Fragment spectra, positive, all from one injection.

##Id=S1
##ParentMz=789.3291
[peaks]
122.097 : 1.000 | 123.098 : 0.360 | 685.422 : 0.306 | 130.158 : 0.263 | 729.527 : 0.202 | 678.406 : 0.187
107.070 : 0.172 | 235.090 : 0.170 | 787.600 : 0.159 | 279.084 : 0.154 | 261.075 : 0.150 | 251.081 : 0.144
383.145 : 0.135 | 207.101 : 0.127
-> Fragments with one fitting formula: 130.158 C8H20N+, 107.070 C4H11O3+. Formula: undetermined. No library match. RT 8.8 min.

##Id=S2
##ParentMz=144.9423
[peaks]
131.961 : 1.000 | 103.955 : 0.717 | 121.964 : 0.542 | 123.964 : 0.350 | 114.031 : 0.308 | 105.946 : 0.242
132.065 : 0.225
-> Likely inorganic or metal-containing ion. RT 8.3 min.

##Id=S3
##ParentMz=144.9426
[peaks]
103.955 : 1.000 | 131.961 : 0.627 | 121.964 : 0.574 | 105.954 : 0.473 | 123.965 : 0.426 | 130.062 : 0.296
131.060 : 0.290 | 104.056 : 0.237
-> Likely inorganic or metal-containing ion. RT 8.9 min.

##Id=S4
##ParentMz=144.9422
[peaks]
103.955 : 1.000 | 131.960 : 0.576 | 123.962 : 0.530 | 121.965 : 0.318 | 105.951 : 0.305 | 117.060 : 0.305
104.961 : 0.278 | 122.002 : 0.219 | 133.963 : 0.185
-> Likely inorganic or metal-containing ion. RT 9.2 min.

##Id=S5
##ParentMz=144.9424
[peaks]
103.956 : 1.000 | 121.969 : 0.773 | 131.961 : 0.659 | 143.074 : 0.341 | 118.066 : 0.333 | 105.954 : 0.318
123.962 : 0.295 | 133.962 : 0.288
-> Likely inorganic or metal-containing ion. RT 8.9 min.

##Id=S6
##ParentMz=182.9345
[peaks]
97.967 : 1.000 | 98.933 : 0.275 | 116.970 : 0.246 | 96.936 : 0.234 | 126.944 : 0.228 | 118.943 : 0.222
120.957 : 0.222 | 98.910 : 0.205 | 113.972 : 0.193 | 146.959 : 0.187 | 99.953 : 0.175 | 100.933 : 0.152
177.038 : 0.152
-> Precursor loses HCl to 146.959, C3H2O3 to 96.936. Formula: undetermined. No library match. RT 9.7 min.

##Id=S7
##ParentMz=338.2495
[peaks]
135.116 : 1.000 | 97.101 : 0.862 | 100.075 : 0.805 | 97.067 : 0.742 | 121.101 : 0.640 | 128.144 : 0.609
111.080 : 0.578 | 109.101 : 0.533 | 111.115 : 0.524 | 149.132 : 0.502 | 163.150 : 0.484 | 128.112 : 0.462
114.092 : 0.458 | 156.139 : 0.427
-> Fragments with one fitting formula: 163.150 C12H19+, 128.144 C8H18N+, 97.101 C7H13+, 97.067 C6H9O+. Tentative formulas, best first: C23H32NO+ (score 0.46, explains 78%); C20H36NOS+ (score 0.29, explains 78%). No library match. RT 8.3 min.

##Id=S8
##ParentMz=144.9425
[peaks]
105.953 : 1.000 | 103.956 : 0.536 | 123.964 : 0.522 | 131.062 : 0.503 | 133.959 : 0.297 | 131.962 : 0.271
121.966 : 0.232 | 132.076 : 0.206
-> Likely inorganic or metal-containing ion. RT 8.6 min.

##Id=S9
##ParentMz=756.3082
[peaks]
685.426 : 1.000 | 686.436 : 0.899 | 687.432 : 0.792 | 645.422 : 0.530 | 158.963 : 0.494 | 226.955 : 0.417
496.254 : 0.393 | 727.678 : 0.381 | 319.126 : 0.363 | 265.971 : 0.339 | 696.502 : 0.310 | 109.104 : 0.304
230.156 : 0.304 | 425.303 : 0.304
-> Formula: undetermined. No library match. RT 8.8 min.

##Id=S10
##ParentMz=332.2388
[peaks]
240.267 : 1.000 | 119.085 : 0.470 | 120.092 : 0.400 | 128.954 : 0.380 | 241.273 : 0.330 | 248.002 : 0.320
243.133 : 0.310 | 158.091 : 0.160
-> Tentative formulas, best first: C21H34NS+ (score 0.19, explains 46%); C17H34NO5+ (score 0.09, explains 46%). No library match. RT 8.9 min.

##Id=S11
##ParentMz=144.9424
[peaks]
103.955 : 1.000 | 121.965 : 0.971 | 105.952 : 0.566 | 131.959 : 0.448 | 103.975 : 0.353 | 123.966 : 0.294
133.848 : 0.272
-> Likely inorganic or metal-containing ion. RT 8.6 min.

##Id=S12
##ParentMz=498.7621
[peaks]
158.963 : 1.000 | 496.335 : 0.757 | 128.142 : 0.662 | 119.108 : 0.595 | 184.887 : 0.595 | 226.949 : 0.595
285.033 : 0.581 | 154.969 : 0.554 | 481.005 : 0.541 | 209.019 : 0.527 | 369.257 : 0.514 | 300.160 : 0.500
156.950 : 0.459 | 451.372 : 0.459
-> Fragments with one fitting formula: 128.142 C8H18N+, 119.108 C6H15O2+. Formula: undetermined. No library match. RT 8.7 min.

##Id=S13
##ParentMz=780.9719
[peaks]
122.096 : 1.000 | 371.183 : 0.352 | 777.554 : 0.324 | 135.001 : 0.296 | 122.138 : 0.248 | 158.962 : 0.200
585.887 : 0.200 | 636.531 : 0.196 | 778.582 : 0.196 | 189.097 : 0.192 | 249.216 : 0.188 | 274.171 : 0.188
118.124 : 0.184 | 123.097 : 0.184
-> Fragments with one fitting formula: 118.124 C6H16NO+. Formula: undetermined. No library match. RT 8.9 min.

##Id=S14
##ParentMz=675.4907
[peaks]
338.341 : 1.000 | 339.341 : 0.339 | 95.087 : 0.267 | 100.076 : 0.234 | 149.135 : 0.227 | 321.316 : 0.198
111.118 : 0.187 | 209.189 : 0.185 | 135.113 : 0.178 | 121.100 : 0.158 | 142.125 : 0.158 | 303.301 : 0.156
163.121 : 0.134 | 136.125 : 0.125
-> Fragments with one fitting formula: 142.125 C8H16NO+, 111.118 C8H15+, 95.087 C7H11+. Formula: undetermined. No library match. RT 8.3 min.

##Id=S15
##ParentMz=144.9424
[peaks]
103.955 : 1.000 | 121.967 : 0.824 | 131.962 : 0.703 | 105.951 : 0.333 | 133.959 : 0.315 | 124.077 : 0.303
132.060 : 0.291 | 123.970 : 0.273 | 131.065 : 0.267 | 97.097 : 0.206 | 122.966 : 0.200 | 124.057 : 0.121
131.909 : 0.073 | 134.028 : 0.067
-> Likely inorganic or metal-containing ion. RT 8.9 min.

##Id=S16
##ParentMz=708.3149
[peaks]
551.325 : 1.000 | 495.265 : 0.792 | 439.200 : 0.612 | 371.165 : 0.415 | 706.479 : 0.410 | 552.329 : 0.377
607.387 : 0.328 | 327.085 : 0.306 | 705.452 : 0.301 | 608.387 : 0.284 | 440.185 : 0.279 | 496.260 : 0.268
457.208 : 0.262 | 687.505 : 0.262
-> Tentative formulas, best first: C42H46NO9+ (score 0.21, explains 60%). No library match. RT 8.8 min.

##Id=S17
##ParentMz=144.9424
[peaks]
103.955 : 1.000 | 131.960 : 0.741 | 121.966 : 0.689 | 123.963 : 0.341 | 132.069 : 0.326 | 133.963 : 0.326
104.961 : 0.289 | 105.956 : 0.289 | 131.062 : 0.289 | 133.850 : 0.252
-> Likely inorganic or metal-containing ion. RT 8.3 min.

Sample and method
MS platform: maXis
Sample: run type: standard; material: natural product library compound MLS001141366; method: Bruker maXis qTOF, positive ESI, C18 reversed phase LC-MS/MS
Title: NIH Natural Products Library
Repository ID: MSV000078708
